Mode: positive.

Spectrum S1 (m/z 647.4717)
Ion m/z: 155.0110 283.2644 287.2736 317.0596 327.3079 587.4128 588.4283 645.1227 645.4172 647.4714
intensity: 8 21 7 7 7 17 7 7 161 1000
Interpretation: Tentative composition C33H68NaO10+. This ion alone may not settle the call. RT 5.7 min.

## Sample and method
Source: Homo sapiens
Mass spectrometer: maXis
Method: RP C18 LC-MS/MS positive, maXis qTOF
Extract: 90% ethanol
Material: feces (swab extract)
Dataset: AMG 500 antibiotics 09222016
MassIVE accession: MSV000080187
